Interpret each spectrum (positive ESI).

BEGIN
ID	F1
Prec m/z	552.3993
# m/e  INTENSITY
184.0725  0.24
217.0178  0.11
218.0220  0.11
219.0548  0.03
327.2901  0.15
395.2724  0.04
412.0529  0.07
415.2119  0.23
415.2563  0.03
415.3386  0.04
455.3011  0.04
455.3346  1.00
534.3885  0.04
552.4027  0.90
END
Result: Ion formula probably C28H59NO7P+. A better scan would help confirm this. Elutes at 192 s.

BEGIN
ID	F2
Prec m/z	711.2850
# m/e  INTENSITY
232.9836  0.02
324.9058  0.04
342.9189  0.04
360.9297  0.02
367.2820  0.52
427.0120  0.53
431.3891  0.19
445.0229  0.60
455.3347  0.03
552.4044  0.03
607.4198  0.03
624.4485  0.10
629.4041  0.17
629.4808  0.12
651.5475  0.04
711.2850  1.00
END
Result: Ion formula probably C32H48NaO16+. (p = 0.68). Elutes at 193 s.
Fragment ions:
367.2820 C20H40NaO4+
427.0120 C14H12NaO14+
445.0229 C14H14NaO15+
711.2850 C32H48NaO16+ (precursor)

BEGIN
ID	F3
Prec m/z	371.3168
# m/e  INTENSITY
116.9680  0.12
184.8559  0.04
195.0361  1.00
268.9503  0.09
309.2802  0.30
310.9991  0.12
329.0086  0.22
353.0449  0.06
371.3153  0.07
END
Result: The ion is C22H43O4+. This ion alone may not settle the call. Some main peaks are unassigned, so the spectrum may be mixed. Elutes at 210 s.

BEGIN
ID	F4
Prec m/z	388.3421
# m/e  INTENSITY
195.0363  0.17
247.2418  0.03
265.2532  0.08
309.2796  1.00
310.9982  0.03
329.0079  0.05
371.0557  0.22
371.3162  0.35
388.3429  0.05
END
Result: [M+NH4]+ of C22H42O4; a weak lead is 2-(2-hydroxyethoxy)ethyl (Z)-octadec-9-enoate, CCCCCCCCC=CCCCCCCCC(=O)OCCOCCO or something close to it. (p = 0.57). Elutes at 210 s.
Fragment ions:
309.2796 C20H37O2+ (loss of C2H9NO2)
371.3162 C22H43O4+ (loss of NH3)
388.3429 C22H46NO4+ (precursor)
Candidates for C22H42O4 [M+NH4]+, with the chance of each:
2-(2-hydroxyethoxy)ethyl (Z)-octadec-9-enoate, CCCCCCCCC=CCCCCCCCC(=O)OCCOCCO (57%)
not listed (43%)

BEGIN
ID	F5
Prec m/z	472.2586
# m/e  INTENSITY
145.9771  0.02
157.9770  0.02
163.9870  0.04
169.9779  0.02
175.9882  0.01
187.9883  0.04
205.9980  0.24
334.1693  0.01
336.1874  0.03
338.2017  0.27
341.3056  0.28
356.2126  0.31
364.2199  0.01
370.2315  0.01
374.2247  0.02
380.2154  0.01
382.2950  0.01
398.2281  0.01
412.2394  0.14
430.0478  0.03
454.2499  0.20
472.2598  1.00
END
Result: Neutral losses: H2O to 454.2499, C2H4O2 to 412.2394. Elutes at 218 s.

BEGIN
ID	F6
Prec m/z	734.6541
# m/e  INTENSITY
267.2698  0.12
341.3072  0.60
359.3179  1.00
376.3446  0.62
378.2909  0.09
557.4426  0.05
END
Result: Tentatively the lipid MG 18:0 (C21H42O4, [2M+NH4]+). This ion alone may not settle the call. (p = 0.53). Elutes at 220 s.
Fragment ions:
267.2698 C18H35O+
341.3072 C21H41O3+
359.3179 C21H43O4+
376.3446 C21H46NO4+

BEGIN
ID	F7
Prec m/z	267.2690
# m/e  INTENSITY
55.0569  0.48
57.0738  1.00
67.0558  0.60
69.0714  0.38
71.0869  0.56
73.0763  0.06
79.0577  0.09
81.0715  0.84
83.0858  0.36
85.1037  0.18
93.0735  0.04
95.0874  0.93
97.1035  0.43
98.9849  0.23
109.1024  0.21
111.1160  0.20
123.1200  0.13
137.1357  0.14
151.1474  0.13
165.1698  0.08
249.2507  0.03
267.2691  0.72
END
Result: Ion formula probably C18H35O+. May be an in-source fragment. Some main peaks are unassigned, so the spectrum may be mixed. Elutes at 222 s.

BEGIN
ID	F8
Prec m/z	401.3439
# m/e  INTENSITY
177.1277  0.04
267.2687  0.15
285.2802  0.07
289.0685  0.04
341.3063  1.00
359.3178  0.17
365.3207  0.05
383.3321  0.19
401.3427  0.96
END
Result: Ion formula probably C27H45O2+. Elutes at 226 s.

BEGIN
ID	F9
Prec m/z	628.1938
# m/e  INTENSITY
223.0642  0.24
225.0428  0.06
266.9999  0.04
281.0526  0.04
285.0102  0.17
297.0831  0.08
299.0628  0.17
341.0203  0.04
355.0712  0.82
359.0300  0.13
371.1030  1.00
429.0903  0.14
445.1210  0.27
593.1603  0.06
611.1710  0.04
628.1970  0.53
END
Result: Reads as siloxane background ion. (p = 0.95). Elutes at 238 s.

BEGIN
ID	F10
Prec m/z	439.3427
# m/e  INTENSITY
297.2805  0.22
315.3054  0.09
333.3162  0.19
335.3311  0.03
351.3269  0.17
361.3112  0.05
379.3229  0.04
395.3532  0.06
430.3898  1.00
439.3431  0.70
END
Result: The ion is C26H47O5+. A better scan would help confirm this. Elutes at 240 s.

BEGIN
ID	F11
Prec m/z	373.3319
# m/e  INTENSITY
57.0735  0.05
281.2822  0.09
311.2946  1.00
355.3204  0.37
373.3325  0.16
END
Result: Likely formula C22H44O4 ([M+H]+, ion C22H45O4+). Class: Glycerolipids. (p = 0.95). Elutes at 248 s.
Fragment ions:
311.2946 C20H39O2+ (loss of C2H6O2)
355.3204 C22H43O3+ (loss of H2O)
373.3325 C22H45O4+ (precursor)

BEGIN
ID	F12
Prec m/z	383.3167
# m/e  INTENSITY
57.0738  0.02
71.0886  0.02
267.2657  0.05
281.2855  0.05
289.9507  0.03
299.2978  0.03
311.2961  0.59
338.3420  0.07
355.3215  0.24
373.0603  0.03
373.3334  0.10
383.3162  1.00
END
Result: Ion formula probably C23H43O4+. (p = 0.53). Elutes at 249 s.
Fragment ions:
281.2855 C19H37O+ (loss of C4H6O3)
311.2961 C20H39O2+ (loss of C3H4O2)
355.3215 C22H43O3+ (loss of CO)
383.3162 C23H43O4+ (precursor)

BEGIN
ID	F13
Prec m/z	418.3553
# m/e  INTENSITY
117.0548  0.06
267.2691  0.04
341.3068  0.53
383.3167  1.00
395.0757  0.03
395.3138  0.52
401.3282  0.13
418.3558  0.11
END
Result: Likely formula C23H44O5 ([M+NH4]+, ion C23H48NO5+). Class: Glycerolipids. (p = 0.96). Elutes at 250 s.
Fragment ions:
117.0548 C5H9O3+
267.2691 C18H35O+ (loss of C5H13NO4)
341.3068 C21H41O3+ (loss of C2H7NO2)
383.3167 C23H43O4+ (loss of H2O + NH3)
401.3282 C23H45O5+ (loss of NH3)
418.3558 C23H48NO5+ (precursor)

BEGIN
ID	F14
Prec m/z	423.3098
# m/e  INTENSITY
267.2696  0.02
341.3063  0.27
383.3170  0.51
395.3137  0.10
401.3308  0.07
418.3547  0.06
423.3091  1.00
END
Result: Ion formula probably C23H44NaO5+. Elutes at 250 s.
Fragment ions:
267.2696 C18H35O+ (loss of C5H9NaO4)
341.3063 C21H41O3+ (loss of C2H3NaO2)
395.3137 C22H44NaO4+ (loss of CO)
423.3091 C23H44NaO5+ (precursor)

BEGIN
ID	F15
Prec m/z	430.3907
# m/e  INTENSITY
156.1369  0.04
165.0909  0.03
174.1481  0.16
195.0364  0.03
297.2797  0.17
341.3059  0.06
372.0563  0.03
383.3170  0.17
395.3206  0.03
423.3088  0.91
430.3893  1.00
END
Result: Ion formula probably C25H52NO4+. Elutes at 250 s.

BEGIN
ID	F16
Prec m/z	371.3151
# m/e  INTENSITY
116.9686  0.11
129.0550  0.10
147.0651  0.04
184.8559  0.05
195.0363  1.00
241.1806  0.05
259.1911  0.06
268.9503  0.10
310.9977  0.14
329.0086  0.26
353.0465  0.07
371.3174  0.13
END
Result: Ion formula probably C22H43O4+. This spectrum alone may not be enough to confirm it. Some main peaks are unassigned, so the spectrum may be mixed. Elutes at 252 s.

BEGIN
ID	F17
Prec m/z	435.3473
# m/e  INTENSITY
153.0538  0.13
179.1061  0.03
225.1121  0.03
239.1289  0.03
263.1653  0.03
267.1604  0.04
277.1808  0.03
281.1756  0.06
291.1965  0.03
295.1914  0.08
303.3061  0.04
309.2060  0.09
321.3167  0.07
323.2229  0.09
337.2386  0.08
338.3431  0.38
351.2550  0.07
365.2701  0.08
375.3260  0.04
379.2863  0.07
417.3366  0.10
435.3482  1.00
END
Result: Ion formula probably C27H47O4+. (p = 0.55). Elutes at 270 s.
Fragment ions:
179.1061 C11H15O2+
225.1121 C12H17O4+
239.1289 C13H19O4+ (loss of C14H28)
263.1653 C16H23O3+ (loss of C11H24O)
267.1604 C15H23O4+ (loss of C12H24)
277.1808 C17H25O3+ (loss of C10H22O)
281.1756 C16H25O4+ (loss of C11H22)
291.1965 C18H27O3+ (loss of C9H20O)
295.1914 C17H27O4+ (loss of C10H20)
303.3061 C22H39+ (loss of C5H8O4)
309.2060 C18H29O4+ (loss of C9H18)
321.3167 C22H41O+ (loss of C5H6O3)
323.2229 C19H31O4+ (loss of C8H16)
337.2386 C20H33O4+ (loss of C7H14)
351.2550 C21H35O4+ (loss of C6H12)
365.2701 C22H37O4+ (loss of C5H10)
375.3260 C25H43O2+ (loss of C2H4O2)
379.2863 C23H39O4+ (loss of C4H8)
417.3366 C27H45O3+ (loss of H2O)
435.3482 C27H47O4+ (precursor)

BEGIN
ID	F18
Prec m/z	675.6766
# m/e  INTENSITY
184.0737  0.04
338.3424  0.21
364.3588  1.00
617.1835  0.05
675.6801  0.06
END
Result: Ion formula probably C44H87N2O2+. A better scan would help confirm this. (p = 0.89). Elutes at 272 s.
Fragment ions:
338.3424 C22H44NO+
364.3588 C24H46NO+
675.6801 C44H87N2O2+ (precursor)

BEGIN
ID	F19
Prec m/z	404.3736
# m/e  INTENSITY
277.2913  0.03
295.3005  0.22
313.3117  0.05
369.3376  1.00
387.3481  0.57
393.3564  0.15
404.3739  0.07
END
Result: Tentatively the lipid MG 20:0 (C23H46O4, [M+NH4]+). (p = 0.52). Elutes at 278 s.
Fragment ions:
295.3005 C20H39O+ (loss of C3H11NO3)
313.3117 C20H41O2+ (loss of C3H9NO2)
369.3376 C23H45O3+ (loss of H2O + NH3)
387.3481 C23H47O4+ (loss of NH3)
404.3739 C23H50NO4+ (precursor)

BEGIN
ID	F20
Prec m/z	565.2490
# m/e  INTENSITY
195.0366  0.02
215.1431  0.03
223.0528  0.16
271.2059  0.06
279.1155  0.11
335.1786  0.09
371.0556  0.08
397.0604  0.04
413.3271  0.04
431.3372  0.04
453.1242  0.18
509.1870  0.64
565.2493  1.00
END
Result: Ion formula probably C29H43O7P2+. (p = 0.58). Elutes at 283 s.
Fragment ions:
215.1431 C15H19O+
223.0528 C11H12O3P+
271.2059 C19H27O+
279.1155 C15H20O3P+
397.0604 C17H19O7P2+ (loss of C12H24)
453.1242 C21H27O7P2+ (loss of C8H16)
509.1870 C25H35O7P2+ (loss of C4H8)
565.2493 C29H43O7P2+ (precursor)

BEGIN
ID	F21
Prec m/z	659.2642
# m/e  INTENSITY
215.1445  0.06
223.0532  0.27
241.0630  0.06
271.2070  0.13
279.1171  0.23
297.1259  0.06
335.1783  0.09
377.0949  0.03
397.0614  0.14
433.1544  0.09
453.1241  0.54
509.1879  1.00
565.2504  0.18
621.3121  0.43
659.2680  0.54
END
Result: Ion formula probably C33H50KO7P2+. Elutes at 283 s.

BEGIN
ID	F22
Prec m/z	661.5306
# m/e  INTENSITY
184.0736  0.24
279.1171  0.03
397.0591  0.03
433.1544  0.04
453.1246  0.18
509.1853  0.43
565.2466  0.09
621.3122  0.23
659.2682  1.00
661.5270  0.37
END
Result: The ion is C36H74N2O6P+. Some main peaks are unassigned, so the spectrum may be mixed. Elutes at 283 s.

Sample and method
Sample origin: Mus musculus
This injection: method: QTOF positive mode; treatment: western diet (maternal); material: plasma; time: 10.4 months of age
Title: Metabolomics Workbench ST000779 - GNPS - Lipidomics pilot project for mice exposure to bisphenol A and high fat diets
Accession: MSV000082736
